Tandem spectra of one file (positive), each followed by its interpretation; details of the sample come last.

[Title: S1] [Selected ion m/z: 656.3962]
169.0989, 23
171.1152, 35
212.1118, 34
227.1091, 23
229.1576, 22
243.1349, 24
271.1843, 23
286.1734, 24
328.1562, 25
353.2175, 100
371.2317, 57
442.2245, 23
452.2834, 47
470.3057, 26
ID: No confident match or formula. Eluted at 204 s.

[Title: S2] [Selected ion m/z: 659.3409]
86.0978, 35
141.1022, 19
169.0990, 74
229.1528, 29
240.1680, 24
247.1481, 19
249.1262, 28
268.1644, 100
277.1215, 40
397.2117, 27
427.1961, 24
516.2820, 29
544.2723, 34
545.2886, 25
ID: By mass alone: 141.1022 C7H13N2O+. Eluted at 225 s.

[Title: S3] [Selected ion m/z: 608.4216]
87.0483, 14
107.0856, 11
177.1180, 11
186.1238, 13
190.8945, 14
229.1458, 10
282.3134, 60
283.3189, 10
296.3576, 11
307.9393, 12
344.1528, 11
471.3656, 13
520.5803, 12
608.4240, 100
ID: By mass alone: 107.0856 C8H11+. Eluted at 730 s.

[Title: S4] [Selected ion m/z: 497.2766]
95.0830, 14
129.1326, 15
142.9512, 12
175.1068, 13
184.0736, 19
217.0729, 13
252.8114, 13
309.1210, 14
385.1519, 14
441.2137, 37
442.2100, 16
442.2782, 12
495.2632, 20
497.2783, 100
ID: Mass differences fit C4H8 to 441.2137. Eluted at 521 s.

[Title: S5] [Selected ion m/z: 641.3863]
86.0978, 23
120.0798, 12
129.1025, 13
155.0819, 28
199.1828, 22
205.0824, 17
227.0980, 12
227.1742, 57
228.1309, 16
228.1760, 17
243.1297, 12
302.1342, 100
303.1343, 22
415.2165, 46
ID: By mass alone: 155.0819 C7H11N2O2+, 129.1025 C6H13N2O+. Eluted at 228 s.

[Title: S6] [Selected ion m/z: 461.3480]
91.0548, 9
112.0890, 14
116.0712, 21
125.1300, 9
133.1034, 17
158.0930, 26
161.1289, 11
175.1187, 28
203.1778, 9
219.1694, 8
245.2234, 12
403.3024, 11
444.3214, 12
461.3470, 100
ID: Likely the lipid FA 20:4 amide of arginine (C26H44N4O3, [M+H]+). Eluted at 393 s.

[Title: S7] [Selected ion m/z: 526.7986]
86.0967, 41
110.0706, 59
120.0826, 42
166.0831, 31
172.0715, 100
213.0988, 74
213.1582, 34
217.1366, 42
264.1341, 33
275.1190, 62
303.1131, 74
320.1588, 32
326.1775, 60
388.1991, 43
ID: By mass alone: 172.0715 C6H10N3O3+, 110.0706 C5H8N3+, 86.0967 C5H12N+. Eluted at 249 s.

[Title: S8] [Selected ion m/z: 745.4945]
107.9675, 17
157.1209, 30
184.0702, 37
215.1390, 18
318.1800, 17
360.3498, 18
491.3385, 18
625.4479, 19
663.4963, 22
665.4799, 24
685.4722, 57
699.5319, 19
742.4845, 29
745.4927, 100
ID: Mass differences fit C2H4O2 to 685.4722. Eluted at 612 s.

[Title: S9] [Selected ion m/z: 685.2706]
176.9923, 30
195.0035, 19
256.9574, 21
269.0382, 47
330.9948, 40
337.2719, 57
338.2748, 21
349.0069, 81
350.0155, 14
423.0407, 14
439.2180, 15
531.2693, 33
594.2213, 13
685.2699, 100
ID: Unknown. Eluted at 385 s.

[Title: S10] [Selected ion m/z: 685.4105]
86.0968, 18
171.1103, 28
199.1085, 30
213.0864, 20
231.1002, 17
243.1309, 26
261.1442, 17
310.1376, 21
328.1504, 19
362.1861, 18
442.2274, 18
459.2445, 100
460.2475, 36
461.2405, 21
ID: By mass alone: 86.0968 C5H12N+. Eluted at 231 s.

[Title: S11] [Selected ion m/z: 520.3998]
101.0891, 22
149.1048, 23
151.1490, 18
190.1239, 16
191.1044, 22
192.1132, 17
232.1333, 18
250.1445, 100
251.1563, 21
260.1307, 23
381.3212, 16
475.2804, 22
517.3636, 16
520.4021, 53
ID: Tentative composition C31H54NO5+. Eluted at 619 s.

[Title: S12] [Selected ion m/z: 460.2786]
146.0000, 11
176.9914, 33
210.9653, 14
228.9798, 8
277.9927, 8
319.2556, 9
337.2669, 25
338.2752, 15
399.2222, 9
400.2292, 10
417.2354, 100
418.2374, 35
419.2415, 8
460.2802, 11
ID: Tentative composition C21H44NNaO6P+. Eluted at 418 s.

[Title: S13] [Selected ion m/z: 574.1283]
83.0771, 8
97.0288, 20 C5H5O2+
110.0614, 8
129.1046, 11
136.0618, 100 C5H6N5+
137.0630, 10
189.0742, 9
201.1230, 15
227.0971, 8
249.0676, 8
348.0749, 11
355.1606, 10 C15H23N4O6+
371.1877, 8
440.4663, 9
ID: Likely formula C19H24N7O12P ([M+H]+, ion C19H25N7O12P+). Estimated probability 0.85. Eluted at 154 s.
Candidates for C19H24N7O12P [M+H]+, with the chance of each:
Nc1ncnc2c1ncn2C1OC(CO)C(OP(=O)(O)OCC2OC(n3ccc(=O)[nH]c3=O)C(O)C2O)C1O: 0.22
Uridylyladenosine, Nc1ncnc2c1ncn2C1OC(COP(=O)(O)OC2C(CO)OC(n3ccc(=O)[nH]c3=O)C2O)C(O)C1O: 0.18
Nc1ncnc2c1ncn2C1OC(CO)C(O)C1OP(=O)(O)OCC1OC(n2ccc(=O)[nH]c2=O)C(O)C1O: 0.09
Nc1ncnc2c1ncn2C1OC(COP(=O)(O)OC2C(O)C(CO)OC2n2ccc(O)nc2=O)C(O)C1O: 0.03
not listed: 0.48

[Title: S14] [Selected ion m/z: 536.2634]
120.0766, 20
136.0810, 12
148.0043, 98 C2H7NNaO3S+
393.2389, 22
411.2457, 100 C22H37NO4S+•
458.2857, 12 C25H41NNaO5+ loss of CH2O2S
501.2448, 18
502.2576, 19
518.2512, 39
519.2572, 15
520.2667, 15
521.2734, 14
534.2159, 17
536.2637, 20 C26H43NNaO7S+ (precursor)
ID: Likely formula C26H43NO7S ([M+Na]+, ion C26H43NNaO7S+). Class: Steroids and steroid derivatives. Estimated probability 0.76. Eluted at 270 s.

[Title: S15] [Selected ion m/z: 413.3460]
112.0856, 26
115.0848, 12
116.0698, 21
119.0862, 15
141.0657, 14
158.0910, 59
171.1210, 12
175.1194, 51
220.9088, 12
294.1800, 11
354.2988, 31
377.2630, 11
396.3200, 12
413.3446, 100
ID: Mass differences fit NH3 to 396.3200. By mass alone: 141.0657 C6H9N2O2+, 119.0862 C9H11+. Eluted at 400 s.

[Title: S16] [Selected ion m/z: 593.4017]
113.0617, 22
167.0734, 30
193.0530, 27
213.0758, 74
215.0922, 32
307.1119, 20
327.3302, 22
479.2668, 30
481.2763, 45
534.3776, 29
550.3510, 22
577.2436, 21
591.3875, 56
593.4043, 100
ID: Ion formula C32H58NaO8+; adduct and structure open. This scan alone may not settle the call. Eluted at 616 s.

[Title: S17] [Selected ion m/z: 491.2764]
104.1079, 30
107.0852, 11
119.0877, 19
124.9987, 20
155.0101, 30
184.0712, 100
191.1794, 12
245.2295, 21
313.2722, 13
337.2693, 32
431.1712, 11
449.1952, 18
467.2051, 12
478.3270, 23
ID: By mass alone: 107.0852 C8H11+. Eluted at 407 s.

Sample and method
Source: Mus musculus
MS platform: maXis
Preparation in this study: Frozen duodenum extracted with methanol-water (7:3); reverse-phase C18 LC-MS on a Bruker maXis impact HD, electrospray positive mode.
Method: C18 reverse phase, ESI positive, maXis impact HD
Material: duodenum tissue
Genotype: specific pathogen free
Extract: methanol-water (7:3)
Project: GF vs. SPF Mouse Duodenum
Tags: duodenum, bile acid, mice
MassIVE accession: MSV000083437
